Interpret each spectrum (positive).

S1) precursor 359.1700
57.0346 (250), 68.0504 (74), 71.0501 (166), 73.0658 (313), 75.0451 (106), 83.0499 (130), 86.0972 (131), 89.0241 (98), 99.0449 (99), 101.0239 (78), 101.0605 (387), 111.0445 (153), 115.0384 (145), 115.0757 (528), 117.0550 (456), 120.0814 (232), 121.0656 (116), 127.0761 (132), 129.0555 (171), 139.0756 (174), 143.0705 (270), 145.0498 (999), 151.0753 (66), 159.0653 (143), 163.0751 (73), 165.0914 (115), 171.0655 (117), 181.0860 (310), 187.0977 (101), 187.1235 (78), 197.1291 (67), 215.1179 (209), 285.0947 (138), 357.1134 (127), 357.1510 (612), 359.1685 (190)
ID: Fragments with one fitting formula: 129.0555 C6H9O3+, 127.0761 C7H11O2+, 121.0656 C8H9O+, 120.0814 C8H10N+, 117.0550 C5H9O3+, 115.0757 C6H11O2+, 111.0445 C6H7O2+, 101.0605 C5H9O2+, 101.0239 C4H5O3+, 99.0449 C5H7O2+, 89.0241 C3H5O3+, 86.0972 C5H12N+, 83.0499 C5H7O+, 75.0451 C3H7O2+, 73.0658 C4H9O+, 68.0504 C4H6N+. No confident formula. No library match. tR 261 s.

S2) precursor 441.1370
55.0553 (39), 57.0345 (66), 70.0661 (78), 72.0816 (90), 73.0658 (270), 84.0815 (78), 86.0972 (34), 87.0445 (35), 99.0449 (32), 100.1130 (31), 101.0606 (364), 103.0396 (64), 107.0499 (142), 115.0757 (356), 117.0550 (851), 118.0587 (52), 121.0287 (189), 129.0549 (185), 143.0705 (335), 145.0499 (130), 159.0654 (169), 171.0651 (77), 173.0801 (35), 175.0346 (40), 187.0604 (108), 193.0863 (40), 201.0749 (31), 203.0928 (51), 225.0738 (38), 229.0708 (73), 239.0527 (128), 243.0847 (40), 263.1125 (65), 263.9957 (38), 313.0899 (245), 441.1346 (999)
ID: Fragments with one fitting formula: 129.0549 C6H9O3+, 117.0550 C5H9O3+, 115.0757 C6H11O2+, 107.0499 C7H7O+, 103.0396 C4H7O3+, 101.0606 C5H9O2+, 84.0815 C5H10N+, 72.0816 C4H10N+, 70.0661 C4H8N+. No confident formula. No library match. tR 264 s.

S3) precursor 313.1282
55.0189 (55, C3H3O+), 57.0346 (62, C3H5O+), 71.0501 (57, C4H7O+), 73.0658 (85, C4H9O+), 86.0972 (45), 87.0449 (51, C4H7O2+), 89.0605 (57, C4H9O2+), 101.0240 (177, C4H5O3+), 101.0604 (64, C5H9O2+), 103.0398 (50, C4H7O3+), 111.0445 (321, C6H7O2+), 115.0757 (92, C6H11O2+), 117.0550 (232, C5H9O3+), 129.0551 (51, C6H9O3+), 139.0758 (78, C8H11O2+), 141.0911 (70, C8H13O2+), 143.0341 (167, C6H7O4+), 143.0706 (87), 143.1071 (60, C8H15O2+), 145.0497 (93, C6H9O4+), 145.0862 (130, C7H13O3+), 151.0755 (58, C9H11O2+), 155.0703 (999, C8H11O3+), 156.0738 (107), 169.0861 (112, C9H13O3+), 171.0653 (358, C8H11O4+), 181.0862 (178, C10H13O3+), 181.1216 (55), 197.0811 (347, C10H13O4+), 215.0918 (46, C10H15O5+ (loss of C5H6O2)), 223.1328 (94, C13H19O3+ (loss of C2H2O4)), 224.0707 (51), 239.0539 (116), 252.0656 (79), 311.1095 (152), 313.1263 (251, precursor)
ID: Best ion formula, uncertain: C15H21O7+. Estimated probability 0.56. tR 271 s.

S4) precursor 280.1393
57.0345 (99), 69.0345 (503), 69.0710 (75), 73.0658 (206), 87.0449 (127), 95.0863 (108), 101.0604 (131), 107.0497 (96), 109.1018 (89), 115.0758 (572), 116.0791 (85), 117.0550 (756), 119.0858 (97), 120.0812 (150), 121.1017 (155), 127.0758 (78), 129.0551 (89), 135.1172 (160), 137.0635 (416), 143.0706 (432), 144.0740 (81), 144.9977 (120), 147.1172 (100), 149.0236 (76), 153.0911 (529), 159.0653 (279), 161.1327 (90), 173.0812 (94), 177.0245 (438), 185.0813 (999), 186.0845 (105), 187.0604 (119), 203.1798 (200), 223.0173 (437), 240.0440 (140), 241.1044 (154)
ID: Fragments with one fitting formula: 129.0551 C6H9O3+, 127.0758 C7H11O2+, 117.0550 C5H9O3+, 115.0758 C6H11O2+, 101.0604 C5H9O2+, 95.0863 C7H11+, 87.0449 C4H7O2+. Tentative formulas, best first: C11H22NO7+ (58% of fragment height). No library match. tR 272 s.

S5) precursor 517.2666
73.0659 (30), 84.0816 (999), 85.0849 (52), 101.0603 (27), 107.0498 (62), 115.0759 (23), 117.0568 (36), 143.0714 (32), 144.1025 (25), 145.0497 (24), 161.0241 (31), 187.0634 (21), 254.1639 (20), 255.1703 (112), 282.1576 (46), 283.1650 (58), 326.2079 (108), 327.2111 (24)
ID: Fragments with one fitting formula: 107.0498 C7H7O+, 84.0816 C5H10N+. No confident formula. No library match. tR 274 s.

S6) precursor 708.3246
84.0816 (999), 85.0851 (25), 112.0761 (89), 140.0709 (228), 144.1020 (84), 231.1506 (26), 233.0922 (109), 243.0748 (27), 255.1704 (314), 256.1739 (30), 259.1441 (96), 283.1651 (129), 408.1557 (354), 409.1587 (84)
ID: Fragments with one fitting formula: 140.0709 C7H10NO2+, 112.0761 C6H10NO+, 84.0816 C5H10N+. No confident formula. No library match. tR 274 s.

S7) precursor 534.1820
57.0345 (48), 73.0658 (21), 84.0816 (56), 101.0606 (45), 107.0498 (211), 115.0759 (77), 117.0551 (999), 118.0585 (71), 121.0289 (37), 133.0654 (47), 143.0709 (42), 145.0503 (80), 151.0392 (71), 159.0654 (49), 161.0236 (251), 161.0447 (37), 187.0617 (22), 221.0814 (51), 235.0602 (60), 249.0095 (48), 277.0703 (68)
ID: Tentative formulas, best first: C22H32NO14+ (89% of fragment height). If C22H32NO14+: fragment formulas: 277.0703 C14H13O6+, 249.0095 C4H9O12+, 235.0602 C12H11O5+, 221.0814 C12H13O4+, 161.0236 C9H5O3+, 159.0654 C7H11O4+, 151.0392 C8H7O3+, 145.0503 C6H9O4+, 133.0654 C9H9O+, 117.0551 C5H9O3+, 115.0759 C6H11O2+, 107.0498 C7H7O+, 101.0606 C5H9O2+, 57.0345 C3H5O+. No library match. tR 276 s.

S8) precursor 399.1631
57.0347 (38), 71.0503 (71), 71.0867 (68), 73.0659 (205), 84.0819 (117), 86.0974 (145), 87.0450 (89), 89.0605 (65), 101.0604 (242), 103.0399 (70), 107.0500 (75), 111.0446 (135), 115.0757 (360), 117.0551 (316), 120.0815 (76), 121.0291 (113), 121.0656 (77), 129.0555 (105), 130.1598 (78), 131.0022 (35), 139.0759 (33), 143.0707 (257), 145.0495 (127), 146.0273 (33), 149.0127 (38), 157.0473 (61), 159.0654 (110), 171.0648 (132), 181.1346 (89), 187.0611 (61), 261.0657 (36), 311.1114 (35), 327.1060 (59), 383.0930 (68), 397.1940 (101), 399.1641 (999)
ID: Fragments with one fitting formula: 130.1598 C8H20N+, 129.0555 C6H9O3+, 121.0656 C8H9O+, 120.0815 C8H10N+, 117.0551 C5H9O3+, 115.0757 C6H11O2+, 111.0446 C6H7O2+, 107.0500 C7H7O+, 103.0399 C4H7O3+, 101.0604 C5H9O2+, 89.0605 C4H9O2+, 87.0450 C4H7O2+, 86.0974 C5H12N+. No confident formula. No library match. tR 277 s.

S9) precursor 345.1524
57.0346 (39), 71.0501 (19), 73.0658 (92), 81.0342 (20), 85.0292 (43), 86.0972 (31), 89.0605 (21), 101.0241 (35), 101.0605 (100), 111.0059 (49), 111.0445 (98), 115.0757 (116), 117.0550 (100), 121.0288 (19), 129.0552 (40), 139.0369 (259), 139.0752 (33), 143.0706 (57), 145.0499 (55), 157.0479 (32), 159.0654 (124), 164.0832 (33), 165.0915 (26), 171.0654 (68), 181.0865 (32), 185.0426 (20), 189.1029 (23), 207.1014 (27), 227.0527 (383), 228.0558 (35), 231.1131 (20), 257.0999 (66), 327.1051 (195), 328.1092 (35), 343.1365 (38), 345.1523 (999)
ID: Fragments with one fitting formula: 129.0552 C6H9O3+, 117.0550 C5H9O3+, 115.0757 C6H11O2+, 111.0445 C6H7O2+, 101.0605 C5H9O2+, 101.0241 C4H5O3+, 89.0605 C4H9O2+, 86.0972 C5H12N+, 85.0292 C4H5O2+, 81.0342 C5H5O+, 71.0501 C4H7O+. No confident formula. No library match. tR 278 s.

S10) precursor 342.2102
57.0347 (68), 67.0552 (52, C5H7+), 73.0658 (288, C4H9O+), 84.0816 (259, C5H10N+), 86.0972 (407, C5H12N+), 87.0449 (999, C4H7O2+), 88.0483 (113), 101.0605 (150, C5H9O2+), 105.0707 (65, C8H9+), 107.0495 (62, C7H7O+), 111.0446 (741, C6H7O2+), 115.0759 (223, C6H11O2+), 117.0551 (226, C5H9O3+), 120.0811 (162, C8H10N+), 121.0288 (52, C7H5O2+), 121.0656 (55, C8H9O+), 129.0551 (83, C6H9O3+), 132.1021 (75, C6H14NO2+), 135.0808 (53, C9H11O+), 139.0759 (61, C8H11O2+), 141.1025 (66), 143.0706 (484), 144.0739 (131), 145.0497 (192), 149.1328 (63, C11H17+), 159.0652 (102), 161.1324 (60, C12H17+), 169.0975 (58), 171.0654 (531), 173.0444 (88), 181.0855 (74, C10H13O3+), 187.0621 (52), 203.1797 (131, C15H23+), 207.1014 (136, C12H15O3+), 211.1080 (276), 227.0529 (187)
ID: Best ion formula, uncertain: C18H32NO3S+. This scan alone may not settle the call. Estimated probability 0.65. tR 279 s.

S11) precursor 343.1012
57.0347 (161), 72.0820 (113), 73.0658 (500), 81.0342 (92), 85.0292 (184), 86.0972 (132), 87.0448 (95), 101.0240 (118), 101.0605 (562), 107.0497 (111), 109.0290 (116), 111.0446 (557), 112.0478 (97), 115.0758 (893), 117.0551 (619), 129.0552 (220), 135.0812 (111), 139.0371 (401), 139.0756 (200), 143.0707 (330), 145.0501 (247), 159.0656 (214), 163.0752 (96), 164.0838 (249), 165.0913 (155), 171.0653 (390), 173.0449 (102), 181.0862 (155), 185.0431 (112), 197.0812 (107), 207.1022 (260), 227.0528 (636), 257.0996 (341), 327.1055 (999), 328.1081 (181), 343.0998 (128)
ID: Fragments with one fitting formula: 135.0812 C9H11O+, 129.0552 C6H9O3+, 117.0551 C5H9O3+, 115.0758 C6H11O2+, 111.0446 C6H7O2+, 109.0290 C6H5O2+, 107.0497 C7H7O+, 101.0605 C5H9O2+, 101.0240 C4H5O3+, 87.0448 C4H7O2+, 86.0972 C5H12N+, 85.0292 C4H5O2+, 81.0342 C5H5O+. No confident formula. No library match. tR 281 s.

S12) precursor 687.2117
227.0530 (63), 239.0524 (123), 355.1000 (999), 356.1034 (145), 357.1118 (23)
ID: Tentative formulas, best first: C28H40NaO18+ (95% of fragment height). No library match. tR 281 s.

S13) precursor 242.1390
56.0506 (119, C3H6N+), 57.0346 (137, C3H5O+), 57.0710 (127, C4H9+), 71.0502 (122, C4H7O+), 73.0658 (258, C4H9O+), 81.0344 (204, C5H5O+), 81.0708 (182, C6H9+), 83.0500 (168, C5H7O+), 87.0449 (149, C4H7O2+), 98.0609 (210, C5H8NO+), 99.0448 (146, C5H7O2+), 101.0604 (372, C5H9O2+), 111.0058 (215), 111.0445 (342, C6H7O2+), 115.0394 (152, C5H7O3+), 115.0758 (999, C6H11O2+), 116.0709 (124, C5H10NO2+), 125.0602 (152, C7H9O2+), 126.0554 (205, C6H8NO2+), 127.0395 (330, C6H7O3+), 131.0019 (119), 131.0342 (297, C5H7O4+), 143.0706 (468), 144.0657 (421, C6H10NO3+ (loss of C6H10O)), 171.0654 (256, C8H11O4+ (loss of C4H9N)), 173.0449 (206), 173.0811 (131, C8H13O4+ (loss of C4H7N)), 181.0500 (134), 181.0863 (160, C10H13O3+ (loss of C2H7NO)), 181.1336 (141), 182.1175 (128, C10H16NO2+ (loss of C2H4O2)), 186.0765 (606, C8H12NO4+ (loss of C4H8)), 197.1289 (362), 200.1285 (119, C10H18NO3+ (loss of C2H2O)), 225.1242 (191), 242.1386 (161, precursor)
ID: Best ion formula, uncertain: C12H20NO4+. Estimated probability 0.80. tR 282 s.

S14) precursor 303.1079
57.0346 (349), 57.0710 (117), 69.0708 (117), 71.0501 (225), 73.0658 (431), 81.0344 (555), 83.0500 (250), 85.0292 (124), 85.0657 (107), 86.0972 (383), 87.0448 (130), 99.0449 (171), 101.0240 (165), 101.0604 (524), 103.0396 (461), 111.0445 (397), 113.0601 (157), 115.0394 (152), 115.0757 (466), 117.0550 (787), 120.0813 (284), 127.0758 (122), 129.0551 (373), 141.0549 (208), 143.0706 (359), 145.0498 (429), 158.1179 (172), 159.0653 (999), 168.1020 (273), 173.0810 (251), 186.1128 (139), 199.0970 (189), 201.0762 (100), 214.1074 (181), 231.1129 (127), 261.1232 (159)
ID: Losses from the precursor: C6H10O5 to 141.0549, C6H8O6 to 127.0758. Fragments with one fitting formula: 129.0551 C6H9O3+, 127.0758 C7H11O2+, 120.0813 C8H10N+, 117.0550 C5H9O3+, 115.0757 C6H11O2+, 115.0394 C5H7O3+, 113.0601 C6H9O2+, 111.0445 C6H7O2+, 103.0396 C4H7O3+, 101.0604 C5H9O2+, 101.0240 C4H5O3+, 99.0449 C5H7O2+, 87.0448 C4H7O2+, 86.0972 C5H12N+, 85.0657 C5H9O+, 85.0292 C4H5O2+, 83.0500 C5H7O+, 81.0344 C5H5O+, 73.0658 C4H9O+, 71.0501 C4H7O+, 69.0708 C5H9+. Tentative formulas, best first: C14H15N4O4+ (95% of fragment height). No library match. tR 285 s.

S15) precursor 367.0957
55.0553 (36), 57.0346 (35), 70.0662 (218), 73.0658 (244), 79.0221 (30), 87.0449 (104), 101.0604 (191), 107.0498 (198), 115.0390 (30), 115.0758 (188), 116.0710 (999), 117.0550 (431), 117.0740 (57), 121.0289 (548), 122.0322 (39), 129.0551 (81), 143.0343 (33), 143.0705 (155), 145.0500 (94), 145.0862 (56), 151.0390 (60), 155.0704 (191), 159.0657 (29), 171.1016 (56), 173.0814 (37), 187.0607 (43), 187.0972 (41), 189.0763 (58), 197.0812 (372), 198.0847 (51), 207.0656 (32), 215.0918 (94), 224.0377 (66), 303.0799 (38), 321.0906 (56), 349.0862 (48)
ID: Tentative formulas, best first: C16H19N2O6S+ (89% of fragment height). Top candidate: [M+H]+ of C16H18N2O6S. If C16H19N2O6S+: peaks explained: 349.0862 C16H17N2O5S+, 321.0906 C15H17N2O4S+, 224.0377 C10H10NO3S+, 215.0918 C10H15O5+, 197.0812 C10H13O4+, 189.0763 C8H13O5+, 187.0972 C9H15O4+, 187.0607 C8H11O5+, 171.1016 C9H15O3+, 155.0704 C8H11O3+, 151.0390 C8H7O3+, 145.0862 C7H13O3+, 145.0500 C6H9O4+, 129.0551 C6H9O3+, 121.0289 C7H5O2+, 117.0550 C5H9O3+, 116.0710 C5H10NO2+, 115.0758 C6H11O2+, 107.0498 C7H7O+, 101.0604 C5H9O2+, 87.0449 C4H7O2+, 73.0658 C4H9O+, 70.0662 C4H8N+. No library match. tR 289 s.

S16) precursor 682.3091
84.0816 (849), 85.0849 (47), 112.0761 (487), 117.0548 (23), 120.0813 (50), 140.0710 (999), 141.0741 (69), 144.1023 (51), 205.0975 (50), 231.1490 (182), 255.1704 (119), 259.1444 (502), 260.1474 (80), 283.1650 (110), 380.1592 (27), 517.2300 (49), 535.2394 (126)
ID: Fragments with one fitting formula: 144.1023 C7H14NO2+, 140.0710 C7H10NO2+, 120.0813 C8H10N+, 112.0761 C6H10NO+, 84.0816 C5H10N+. No confident formula. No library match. tR 292 s.

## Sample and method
Organism: Fusarium fujikuroi
Mass spectrometer: Q Exactive
Medium: high-nitrogen ICI medium (60 mM NH4NO3)
Treatment: unconditioned medium control
Material: culture extract
Title: Fusarium
